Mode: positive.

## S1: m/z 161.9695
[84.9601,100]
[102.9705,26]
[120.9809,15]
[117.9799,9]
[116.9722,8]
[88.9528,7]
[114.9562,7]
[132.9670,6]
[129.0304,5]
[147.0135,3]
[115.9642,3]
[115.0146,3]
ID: Reads as inorganic or metal-containing ion. Retention time: 25.8 min.

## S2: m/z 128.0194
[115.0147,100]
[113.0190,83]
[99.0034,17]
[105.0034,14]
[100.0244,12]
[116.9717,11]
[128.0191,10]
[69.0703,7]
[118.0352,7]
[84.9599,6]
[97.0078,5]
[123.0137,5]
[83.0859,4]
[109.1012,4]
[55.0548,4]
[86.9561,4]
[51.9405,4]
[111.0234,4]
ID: Precursor loses CO to 100.0244. No formula scored well. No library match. Retention time: 25.7 min.

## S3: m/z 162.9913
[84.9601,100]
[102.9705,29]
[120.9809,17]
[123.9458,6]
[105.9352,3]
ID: Reads as inorganic or metal-containing ion. Retention time: 25.8 min.

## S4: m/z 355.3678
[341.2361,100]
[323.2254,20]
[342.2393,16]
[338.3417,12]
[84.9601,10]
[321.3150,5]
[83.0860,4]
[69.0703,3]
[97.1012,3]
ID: Best ion formula, uncertain: C22H47N2O+. Much of the strong signal is not assigned to this ion. Retention time: 25.8 min.

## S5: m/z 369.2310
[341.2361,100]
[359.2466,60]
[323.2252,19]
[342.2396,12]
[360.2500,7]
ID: Precursor loses CO to 341.2361, CH2O2 to 323.2252. No formula scored well. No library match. Retention time: 25.8 min.

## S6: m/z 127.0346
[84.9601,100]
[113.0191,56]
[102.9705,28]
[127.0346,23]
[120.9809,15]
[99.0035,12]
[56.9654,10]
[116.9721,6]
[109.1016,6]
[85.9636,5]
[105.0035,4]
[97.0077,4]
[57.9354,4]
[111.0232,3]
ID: Precursor loses C2H4 to 99.0035. No formula scored well. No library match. Retention time: 25.7 min.

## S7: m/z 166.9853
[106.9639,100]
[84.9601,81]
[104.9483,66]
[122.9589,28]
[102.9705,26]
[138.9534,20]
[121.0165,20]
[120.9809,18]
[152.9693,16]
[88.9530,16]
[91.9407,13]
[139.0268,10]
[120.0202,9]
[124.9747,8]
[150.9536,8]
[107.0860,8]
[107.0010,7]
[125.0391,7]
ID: Reads as inorganic or metal-containing ion. Retention time: 25.7 min.

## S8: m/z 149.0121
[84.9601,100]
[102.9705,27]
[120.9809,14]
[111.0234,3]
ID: Likely calcium adduct ion: CaC3H9O4+. Retention time: 25.8 min.

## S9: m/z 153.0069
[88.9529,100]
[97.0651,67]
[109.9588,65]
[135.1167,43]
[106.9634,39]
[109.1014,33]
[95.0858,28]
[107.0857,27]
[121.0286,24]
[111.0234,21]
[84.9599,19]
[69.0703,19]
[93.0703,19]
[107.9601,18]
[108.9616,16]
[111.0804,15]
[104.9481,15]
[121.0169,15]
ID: No formula scored well. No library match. Retention time: 25.8 min.

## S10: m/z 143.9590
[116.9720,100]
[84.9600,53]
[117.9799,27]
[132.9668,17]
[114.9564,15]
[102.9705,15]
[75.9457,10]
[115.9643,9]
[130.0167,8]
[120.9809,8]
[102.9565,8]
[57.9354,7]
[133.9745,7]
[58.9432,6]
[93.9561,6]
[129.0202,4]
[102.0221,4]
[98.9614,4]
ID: Reads as inorganic or metal-containing ion. Retention time: 25.7 min.

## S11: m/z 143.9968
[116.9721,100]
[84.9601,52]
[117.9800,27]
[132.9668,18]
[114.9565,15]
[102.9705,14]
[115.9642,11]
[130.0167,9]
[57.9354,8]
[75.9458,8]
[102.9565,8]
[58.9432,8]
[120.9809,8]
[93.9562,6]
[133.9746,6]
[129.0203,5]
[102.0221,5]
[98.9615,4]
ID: Reads as inorganic or metal-containing ion. Retention time: 25.8 min.

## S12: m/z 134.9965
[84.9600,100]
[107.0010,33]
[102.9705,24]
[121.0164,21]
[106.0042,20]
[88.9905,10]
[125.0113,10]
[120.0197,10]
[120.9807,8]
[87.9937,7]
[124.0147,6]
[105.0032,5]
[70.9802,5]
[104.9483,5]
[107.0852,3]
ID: Reads as metal adduct ion. Retention time: 25.7 min.

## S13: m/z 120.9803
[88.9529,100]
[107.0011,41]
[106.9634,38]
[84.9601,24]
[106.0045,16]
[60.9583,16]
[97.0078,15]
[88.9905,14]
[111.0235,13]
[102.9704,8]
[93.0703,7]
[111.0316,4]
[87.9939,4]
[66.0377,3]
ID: Precursor loses 2 H2O to 84.9601, C2H4O2 to 60.9583. No formula scored well. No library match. Retention time: 25.8 min.

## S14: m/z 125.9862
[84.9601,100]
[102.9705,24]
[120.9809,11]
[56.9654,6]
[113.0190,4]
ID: Likely calcium adduct ion: CaC3H4NO2+. Retention time: 25.8 min.

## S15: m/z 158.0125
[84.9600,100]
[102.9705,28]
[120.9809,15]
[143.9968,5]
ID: Likely calcium adduct ion: CaC4H8NO3+. Retention time: 25.7 min.

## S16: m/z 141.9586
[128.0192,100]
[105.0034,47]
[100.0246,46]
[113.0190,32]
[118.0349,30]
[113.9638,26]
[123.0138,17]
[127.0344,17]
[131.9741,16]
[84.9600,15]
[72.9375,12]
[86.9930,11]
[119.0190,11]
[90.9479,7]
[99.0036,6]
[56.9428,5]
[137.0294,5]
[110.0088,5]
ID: Likely iron adduct ion: FeC3H4NO2+. Retention time: 25.8 min.

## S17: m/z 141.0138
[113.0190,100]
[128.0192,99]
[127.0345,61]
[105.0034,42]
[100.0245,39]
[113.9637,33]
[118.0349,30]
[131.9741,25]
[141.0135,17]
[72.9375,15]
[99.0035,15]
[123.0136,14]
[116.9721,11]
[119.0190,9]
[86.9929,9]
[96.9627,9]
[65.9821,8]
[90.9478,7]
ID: Reads as inorganic or metal-containing ion. A better scan would help confirm this. Retention time: 25.7 min.

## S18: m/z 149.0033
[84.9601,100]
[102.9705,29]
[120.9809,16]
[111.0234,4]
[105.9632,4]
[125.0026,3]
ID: Reads as inorganic or metal-containing ion. Retention time: 25.8 min.

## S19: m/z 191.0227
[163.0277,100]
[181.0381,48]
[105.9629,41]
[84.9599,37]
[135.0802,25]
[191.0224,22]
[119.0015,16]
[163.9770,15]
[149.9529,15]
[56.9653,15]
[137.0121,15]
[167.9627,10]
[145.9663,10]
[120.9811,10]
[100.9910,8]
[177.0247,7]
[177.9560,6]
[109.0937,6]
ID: Likely calcium adduct ion: CaC5H11O5+. Retention time: 25.8 min.

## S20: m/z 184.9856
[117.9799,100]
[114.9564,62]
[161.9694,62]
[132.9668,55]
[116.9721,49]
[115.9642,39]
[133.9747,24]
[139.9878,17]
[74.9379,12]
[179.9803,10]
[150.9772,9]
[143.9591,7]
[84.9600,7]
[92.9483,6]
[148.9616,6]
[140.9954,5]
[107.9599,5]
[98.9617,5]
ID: Reads as inorganic or metal-containing ion. Retention time: 25.8 min.

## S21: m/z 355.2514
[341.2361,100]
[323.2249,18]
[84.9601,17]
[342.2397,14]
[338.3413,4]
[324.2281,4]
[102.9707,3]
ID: Precursor loses CH4O to 323.2249. Ranked ion formulas (unconfirmed): C19H36N2O2P+ (54% of fragment height). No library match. Retention time: 25.8 min.

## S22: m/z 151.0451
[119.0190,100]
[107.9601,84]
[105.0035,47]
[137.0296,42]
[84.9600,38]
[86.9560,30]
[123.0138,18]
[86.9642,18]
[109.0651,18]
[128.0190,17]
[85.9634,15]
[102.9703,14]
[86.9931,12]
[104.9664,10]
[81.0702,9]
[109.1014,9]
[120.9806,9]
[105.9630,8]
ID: Precursor loses C2H4 to 123.0138, CH4O to 119.0190, C2H6O to 105.0035. No formula scored well. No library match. Retention time: 25.8 min.

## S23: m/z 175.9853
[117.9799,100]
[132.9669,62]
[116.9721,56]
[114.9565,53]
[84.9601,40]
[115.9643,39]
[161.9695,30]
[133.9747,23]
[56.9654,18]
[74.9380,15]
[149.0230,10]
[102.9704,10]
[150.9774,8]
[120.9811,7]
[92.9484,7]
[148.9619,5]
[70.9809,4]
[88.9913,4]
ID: Reads as inorganic or metal-containing ion. Retention time: 25.7 min.

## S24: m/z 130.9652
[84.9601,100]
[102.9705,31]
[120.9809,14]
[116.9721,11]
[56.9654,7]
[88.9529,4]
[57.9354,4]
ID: Reads as inorganic or metal-containing ion. Retention time: 25.8 min.

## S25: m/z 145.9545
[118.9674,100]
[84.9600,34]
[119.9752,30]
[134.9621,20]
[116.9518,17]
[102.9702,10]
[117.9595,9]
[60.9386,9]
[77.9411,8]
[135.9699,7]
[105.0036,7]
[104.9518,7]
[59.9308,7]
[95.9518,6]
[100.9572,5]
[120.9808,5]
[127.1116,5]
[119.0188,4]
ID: Reads as inorganic or metal-containing ion. Retention time: 25.8 min.

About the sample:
Organism: Pavona decussata
Acquired on: ThermoTM Q-ExactiveTM mass spectrometer
Preparation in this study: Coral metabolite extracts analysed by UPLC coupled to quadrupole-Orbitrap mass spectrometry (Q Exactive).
Material: coral
Study: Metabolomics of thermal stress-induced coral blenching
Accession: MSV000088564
